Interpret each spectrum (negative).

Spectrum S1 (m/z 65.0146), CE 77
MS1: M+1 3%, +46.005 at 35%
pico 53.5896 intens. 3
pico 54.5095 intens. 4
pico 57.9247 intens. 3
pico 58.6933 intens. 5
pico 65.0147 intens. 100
Composition C3HN2-; not identified further. Another ion of the same compound would help confirm this. Observed at 3.7 min.

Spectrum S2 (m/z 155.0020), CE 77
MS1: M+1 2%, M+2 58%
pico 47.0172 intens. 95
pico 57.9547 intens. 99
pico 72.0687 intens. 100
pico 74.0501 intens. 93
Tentative composition C3H7O5S-. A better scan would help confirm this. Much of the strong signal is not assigned to this ion. Observed at 3.6 min.

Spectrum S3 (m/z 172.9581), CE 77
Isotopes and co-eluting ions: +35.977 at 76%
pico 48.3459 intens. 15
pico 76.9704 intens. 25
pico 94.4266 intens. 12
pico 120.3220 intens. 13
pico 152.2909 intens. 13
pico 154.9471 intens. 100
Composition C2H5O5S2-; not identified further. A better scan would help confirm this. Observed at 3.6 min.

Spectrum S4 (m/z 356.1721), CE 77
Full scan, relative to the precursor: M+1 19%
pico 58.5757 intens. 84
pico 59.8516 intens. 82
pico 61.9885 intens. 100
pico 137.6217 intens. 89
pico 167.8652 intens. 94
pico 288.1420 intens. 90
Tentative composition C17H26NO7-. A better scan would help confirm this. Much of the strong signal is not assigned to this ion. Observed at 3.6 min.

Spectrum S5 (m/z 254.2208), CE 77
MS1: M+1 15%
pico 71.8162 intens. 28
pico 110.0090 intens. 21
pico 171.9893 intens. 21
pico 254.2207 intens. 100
Composition C16H29O2-; not identified further. What was isolated is the M+1 isotope of that ion. Observed at 3.6 min.

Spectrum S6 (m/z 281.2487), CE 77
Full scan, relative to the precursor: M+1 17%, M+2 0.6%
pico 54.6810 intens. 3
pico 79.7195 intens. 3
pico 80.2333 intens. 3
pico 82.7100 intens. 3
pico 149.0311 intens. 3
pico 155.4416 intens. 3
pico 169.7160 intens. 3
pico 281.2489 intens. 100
Composition C18H33O2-; not identified further. A better scan would help confirm this. Observed at 3.6 min.

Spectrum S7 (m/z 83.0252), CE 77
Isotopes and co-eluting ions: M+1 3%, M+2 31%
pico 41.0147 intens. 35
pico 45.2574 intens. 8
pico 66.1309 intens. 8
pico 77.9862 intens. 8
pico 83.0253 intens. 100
Composition C3H3N2O-; not identified further. Observed at 3.6 min.

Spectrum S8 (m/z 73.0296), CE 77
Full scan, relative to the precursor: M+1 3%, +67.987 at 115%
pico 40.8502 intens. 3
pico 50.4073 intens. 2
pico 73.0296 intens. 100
Tentative composition C3H5O2-. A better scan would help confirm this. Observed at 3.6 min.

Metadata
Organism: Escherichia coli
Instrument: Thermo Orbitrap Exploris 240
Dose: 4x MIC
Material: bacterial cell pellet
Time: 2 h
Strain: clinical isolate
Dataset: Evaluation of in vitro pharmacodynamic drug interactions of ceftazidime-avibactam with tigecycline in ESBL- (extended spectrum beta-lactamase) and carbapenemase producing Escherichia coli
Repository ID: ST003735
